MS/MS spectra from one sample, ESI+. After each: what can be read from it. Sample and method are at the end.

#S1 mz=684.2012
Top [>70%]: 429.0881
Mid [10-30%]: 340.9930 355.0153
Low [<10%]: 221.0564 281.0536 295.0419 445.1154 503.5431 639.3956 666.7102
Likely siloxane background ion. This scan alone may not settle the call. (p = 0.93). Elutes at 2229 s.

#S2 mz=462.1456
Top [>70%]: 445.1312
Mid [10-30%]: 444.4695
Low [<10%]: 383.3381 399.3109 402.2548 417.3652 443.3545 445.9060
Likely siloxane background ion. This scan alone may not settle the call. (p = 0.93). Elutes at 1899 s.

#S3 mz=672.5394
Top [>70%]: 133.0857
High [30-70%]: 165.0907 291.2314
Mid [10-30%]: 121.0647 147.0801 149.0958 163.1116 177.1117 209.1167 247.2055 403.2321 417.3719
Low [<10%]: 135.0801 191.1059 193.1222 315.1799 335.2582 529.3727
Tentative formulas, best first: C38H74NO8+ (score 0.88, explains 95%). The first would be C38H73NO8 as [M+H]+. If C38H74NO8+: main product ions: 529.3727 C29H53O8+, 403.2321 C20H35O8+, 335.2582 C21H35O3+, 315.1799 C16H27O6+, 291.2314 C19H31O2+, 247.2055 C17H27O+, 209.1167 C12H17O3+, 193.1222 C12H17O2+, 165.0907 C10H13O2+, 163.1116 C11H15O+, 149.0958 C10H13O+, 147.0801 C10H11O+, 135.0801 C9H11O+, 121.0647 C8H9O+. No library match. Elutes at 1944 s.

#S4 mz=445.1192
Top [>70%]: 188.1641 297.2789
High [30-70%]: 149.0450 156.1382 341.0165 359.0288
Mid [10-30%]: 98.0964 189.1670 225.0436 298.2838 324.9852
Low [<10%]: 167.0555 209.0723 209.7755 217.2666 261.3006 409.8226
Likely metal adduct ion. (p = 0.96). Elutes at 2235 s.

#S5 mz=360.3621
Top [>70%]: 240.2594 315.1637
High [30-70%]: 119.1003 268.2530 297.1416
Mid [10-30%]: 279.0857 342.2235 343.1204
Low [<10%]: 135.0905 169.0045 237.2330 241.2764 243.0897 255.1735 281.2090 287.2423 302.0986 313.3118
Ion formula C25H46N+; adduct and structure open. This scan alone may not settle the call. Elutes at 1986 s.

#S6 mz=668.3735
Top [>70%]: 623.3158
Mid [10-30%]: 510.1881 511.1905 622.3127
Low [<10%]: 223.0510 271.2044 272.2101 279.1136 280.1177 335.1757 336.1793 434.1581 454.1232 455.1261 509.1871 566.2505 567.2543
Neutral losses: C2H7N to 623.3158. Tentative formulas, best first: C31H59NO12P+ (score 0.12, explains 74%); C36H55NNaO9+ (score 0.08, explains 81%). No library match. Elutes at 2004 s.

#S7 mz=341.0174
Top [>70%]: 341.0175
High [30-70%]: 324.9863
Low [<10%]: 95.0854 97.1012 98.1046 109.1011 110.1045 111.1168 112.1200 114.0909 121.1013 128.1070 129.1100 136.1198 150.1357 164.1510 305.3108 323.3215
Fragments with one fitting formula: 109.1011 C8H13+, 97.1012 C7H13+, 95.0854 C7H11+. Tentative formulas, best first: C14H14ClN2O2S2+ (score 0.14, explains 44%). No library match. Elutes at 2100 s.

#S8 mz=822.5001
Top [>70%]: 822.5020 [C48H69N3NaO7+ (precursor)]
High [30-70%]: 368.1578 [C18H23N3NaO4+] 586.3237 [C33H45N3NaO5+]
Mid [10-30%]: 219.1738 [C15H23O+] 386.1683 [C18H25N3NaO5+] 604.3348 [C33H47N3NaO6+]
Low [<10%]: 164.0065 [C4H3N3NaO3+] 184.0730 [C10H11NNaO+] 241.1560 [C15H22NaO+] 245.1510 [C14H22NaO2+] 270.1824 [C16H25NNaO+] 282.1458 325.1518 [C17H22N2NaO3+] 370.1737 [C18H25N3NaO4+] 382.1732 [C19H25N3NaO4+] 601.3472 [C36H50NaO6+] 765.4295 766.4388 [C44H61N3NaO7+ loss of C4H8]
Likely formula C48H69N3O7 ([M+Na]+, ion C48H69N3NaO7+). (p = 0.89). Elutes at 2317 s.
Chance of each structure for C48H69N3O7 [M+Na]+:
  CC(C)(C)c1cc(Cn2c(=O)n(Cc3cc(C(C)(C)C)c(O)c(C(C)(C)C)c3)c(=O)n(Cc3cc(C(C)(C)C)c(O)c(C(C)(C)CO)c3)c2=O)cc(C(C)(C)C)c1O (in silico) 0.07
  CC(C)(C)c1cc(Cn2c(=O)n(Cc3cc(C(C)(C)C)c(O)c(C(C)(C)C)c3)c(=O)n(C(O)c3cc(C(C)(C)C)c(O)c(C(C)(C)C)c3)c2=O)cc(C(C)(C)C)c1O (in silico) 0.04
  CC(C)(C)c1cc(Cn2c(=O)n(Cc3cc(C(C)(C)C)c(O)c(C(C)(C)C)c3)c(=O)n(Cc3cc(C(C)(C)C)c(O)c(C(C)(C)C)c3O)c2=O)cc(C(C)(C)C)c1O (in silico) 0.04
  other 0.85

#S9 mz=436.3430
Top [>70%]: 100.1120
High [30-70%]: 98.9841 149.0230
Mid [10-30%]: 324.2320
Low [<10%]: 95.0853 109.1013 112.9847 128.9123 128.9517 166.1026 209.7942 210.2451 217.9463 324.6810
Fragments with one fitting formula: 109.1013 C8H13+, 100.1120 C6H14N+, 95.0853 C7H11+. No formula scored well. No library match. Elutes at 2243 s.

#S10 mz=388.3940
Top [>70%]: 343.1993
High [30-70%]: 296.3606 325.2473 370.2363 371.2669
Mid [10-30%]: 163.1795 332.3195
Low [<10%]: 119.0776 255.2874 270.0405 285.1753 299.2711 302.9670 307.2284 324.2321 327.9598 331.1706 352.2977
Ion formula C27H50N+; adduct and structure open. This scan alone may not settle the call. Elutes at 1934 s.

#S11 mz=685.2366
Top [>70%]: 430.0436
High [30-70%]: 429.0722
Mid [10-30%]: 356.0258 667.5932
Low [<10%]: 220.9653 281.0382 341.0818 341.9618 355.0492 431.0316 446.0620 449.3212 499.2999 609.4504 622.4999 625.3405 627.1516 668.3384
Likely siloxane background ion. This scan alone may not settle the call. (p = 0.93). Elutes at 2346 s.

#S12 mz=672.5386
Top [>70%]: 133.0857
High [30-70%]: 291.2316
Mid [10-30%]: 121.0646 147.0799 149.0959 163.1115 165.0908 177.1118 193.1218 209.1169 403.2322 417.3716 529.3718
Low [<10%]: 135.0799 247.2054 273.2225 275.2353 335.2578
Tentative formulas, best first: C38H74NO8+ (score 0.81, explains 88%). The first would be C38H73NO8 as [M+H]+. If C38H74NO8+: main product ions: 529.3718 C29H53O8+, 403.2322 C20H35O8+, 335.2578 C21H35O3+, 291.2316 C19H31O2+, 247.2054 C17H27O+, 209.1169 C12H17O3+, 193.1218 C12H17O2+, 165.0908 C10H13O2+, 163.1115 C11H15O+, 149.0959 C10H13O+, 147.0799 C10H11O+, 135.0799 C9H11O+, 121.0646 C8H9O+. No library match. Elutes at 1890 s.

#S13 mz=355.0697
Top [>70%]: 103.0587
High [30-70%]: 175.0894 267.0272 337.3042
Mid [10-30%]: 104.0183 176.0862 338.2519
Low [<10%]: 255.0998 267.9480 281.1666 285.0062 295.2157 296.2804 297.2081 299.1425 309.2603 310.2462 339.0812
Likely siloxane background ion. This scan alone may not settle the call. (p = 0.93). Elutes at 2260 s.

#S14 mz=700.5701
Top [>70%]: 529.3742 [C29H53O8+]
High [30-70%]: 655.5072
Mid [10-30%]: 403.2471
Low [<10%]: 291.2866 335.2371 417.4622 530.4143 656.1232 682.5606
Tentative composition C40H78NO8+. This scan alone may not settle the call. (p = 0.82). Elutes at 1954 s.

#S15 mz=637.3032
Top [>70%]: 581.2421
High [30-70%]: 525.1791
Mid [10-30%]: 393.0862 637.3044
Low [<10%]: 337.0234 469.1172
Neutral losses: C4H8 to 581.2421. Tentative formulas, best first: C27H50NaO15+ (score 0.24, explains 97%). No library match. Elutes at 2112 s.

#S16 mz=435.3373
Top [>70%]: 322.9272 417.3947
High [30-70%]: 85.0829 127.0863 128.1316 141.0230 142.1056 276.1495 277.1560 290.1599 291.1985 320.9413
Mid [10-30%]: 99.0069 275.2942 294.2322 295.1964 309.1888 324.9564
Fragments with one fitting formula: 127.0863 C6H11N2O+, 99.0069 C4H3O3+. No formula scored well. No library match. Elutes at 2276 s.

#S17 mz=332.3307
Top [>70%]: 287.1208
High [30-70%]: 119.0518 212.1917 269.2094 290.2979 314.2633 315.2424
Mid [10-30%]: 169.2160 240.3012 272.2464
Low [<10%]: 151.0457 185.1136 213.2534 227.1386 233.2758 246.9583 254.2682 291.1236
Tentative composition C23H42N+. This scan alone may not settle the call. Much of the strong signal is not assigned to this ion. Elutes at 1890 s.

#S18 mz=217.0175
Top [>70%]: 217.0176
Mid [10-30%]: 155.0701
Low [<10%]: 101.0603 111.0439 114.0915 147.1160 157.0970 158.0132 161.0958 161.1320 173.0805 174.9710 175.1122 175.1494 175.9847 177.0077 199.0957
Fragments with one fitting formula: 111.0439 C6H7O2+. No formula scored well. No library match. Elutes at 2237 s.

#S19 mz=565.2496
Top [>70%]: 223.0519 [C11H12O3P+] 509.1848 [C25H35O7P2+ loss of C4H8]
High [30-70%]: 215.1431 [C15H19O+] 271.2059 [C19H27O+] 279.1146 [C15H20O3P+] 453.1229 [C21H27O7P2+] 565.2483 [C29H43O7P2+ (precursor)]
Mid [10-30%]: 159.0805 [C11H11O+] 335.1772 [C19H28O3P+] 377.0919 [C15H23O7P2+] 397.0604 [C17H19O7P2+]
Low [<10%]: 175.0155 [C6H8O4P+] 193.0414 213.1638 [C16H21+] 231.0780 241.0624 [C11H14O4P+] 243.1744 [C17H23O+] 297.1253 [C15H22O4P+]
Tentative composition C29H43O7P2+. (p = 0.58). Elutes at 2015 s.

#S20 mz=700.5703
Top [>70%]: 133.0857
High [30-70%]: 291.2312 [C19H31O2+]
Mid [10-30%]: 121.0649 [C8H9O+] 165.0905 [C10H13O2+] 177.1116 209.1172 [C12H17O3+] 403.2352 529.3729 [C29H53O8+] 700.5699 [C40H78NO8+ (precursor)]
Low [<10%]: 135.0807 [C9H11O+] 138.9518 147.0803 [C10H11O+] 149.0952 [C10H13O+] 163.1130 335.2565 [C21H35O3+] 417.3720 511.6046 519.1143
Likely formula C40H74O8 ([M+NH4]+, ion C40H78NO8+). (p = 0.73). Elutes at 1894 s.

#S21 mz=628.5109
Top [>70%]: 133.0857
High [30-70%]: 121.0646 [C8H9O+] 165.0907 [C10H13O2+] 291.2313 [C19H31O2+] 359.2061 [C18H31O7+]
Mid [10-30%]: 147.0802 [C10H11O+] 149.0960 [C10H13O+] 163.1116 [C11H15O+] 177.1117 209.1166 [C12H17O3+] 452.9712 485.3451 [C27H49O7+]
Low [<10%]: 135.0805 [C9H11O+] 247.2052 [C17H27O+] 271.1526 [C14H23O5+] 335.2563 [C21H35O3+] 342.3058 417.3717
Tentatively CCCCCCCCCCCCCCCCCCc1ccc(OCCOCCOCCOCCOCCOCCO)cc1 or a related isomer (C36H66O7, [M+NH4]+). (p = 0.51). Elutes at 1951 s.
Chance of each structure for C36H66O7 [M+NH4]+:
  CCCCCCCCCCCCCCCCCCc1ccc(OCCOCCOCCOCCOCCOCCO)cc1 0.32
  other 0.68

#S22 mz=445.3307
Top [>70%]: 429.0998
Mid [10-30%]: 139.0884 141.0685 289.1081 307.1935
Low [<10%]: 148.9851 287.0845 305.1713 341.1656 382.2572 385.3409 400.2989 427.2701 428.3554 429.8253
Likely siloxane background ion. This scan alone may not settle the call. (p = 0.93). Elutes at 2368 s.

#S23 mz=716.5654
Top [>70%]: 133.0858
High [30-70%]: 291.2316 [C19H31O2+]
Mid [10-30%]: 121.0647 [C8H9O+] 147.0802 [C10H11O+] 149.0959 [C10H13O+] 165.0910 [C10H13O2+] 177.1118 209.1166 [C12H17O3+] 247.2053 [C17H27O+] 417.3720 604.2806 660.3447
Low [<10%]: 135.0803 [C9H11O+] 163.1114 [C11H15O+] 193.1215 [C12H17O2+] 273.2218 [C19H29O+] 447.2576 [C22H39O9+] 573.3998 [C31H57O9+]
Tentatively CCCCCCCCCCCCCCCCCCc1ccc(OCCOCCOCCOCCOCCOCCOCCOCCO)cc1 or a related isomer (C40H74O9, [M+NH4]+). Class: Phenol ethers. (p = 0.51). Elutes at 1892 s.
Chance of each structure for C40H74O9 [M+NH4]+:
  CCCCCCCCCCCCCCCCCCc1ccc(OCCOCCOCCOCCOCCOCCOCCOCCO)cc1 0.16
  CCCCCCCCCOCCOCCOCCOCCOCCOCCOCCOCCOc1ccc(CCCCCCCCC)cc1 (in silico) 0.05
  other 0.79

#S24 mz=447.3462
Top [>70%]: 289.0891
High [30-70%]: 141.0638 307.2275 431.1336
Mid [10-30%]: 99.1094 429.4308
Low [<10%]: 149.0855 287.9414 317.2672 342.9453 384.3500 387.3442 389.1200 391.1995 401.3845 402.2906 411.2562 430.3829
Tentative composition C28H47O4+. This scan alone may not settle the call. Much of the strong signal is not assigned to this ion. Elutes at 2062 s.

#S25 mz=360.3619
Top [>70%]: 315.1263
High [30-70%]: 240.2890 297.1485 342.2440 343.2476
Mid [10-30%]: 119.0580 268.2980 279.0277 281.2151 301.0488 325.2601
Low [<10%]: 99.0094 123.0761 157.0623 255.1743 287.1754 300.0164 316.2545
Tentative composition C25H46N+. Elutes at 2175 s.

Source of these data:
Source: Mus musculus
MS platform: LTQ Orbitrap Velos Pro
Study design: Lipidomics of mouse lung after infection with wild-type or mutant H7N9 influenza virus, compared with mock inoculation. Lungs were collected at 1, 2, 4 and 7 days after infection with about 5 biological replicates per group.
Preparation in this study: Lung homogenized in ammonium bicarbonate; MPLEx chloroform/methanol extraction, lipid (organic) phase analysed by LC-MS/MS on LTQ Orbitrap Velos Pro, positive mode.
Material: lung
Method: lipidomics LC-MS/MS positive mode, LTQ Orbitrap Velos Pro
Time: 1 days
Study: Mouse lung lipidomics response to a wild type infectious clone of H7N9 Influenza virus and mutants
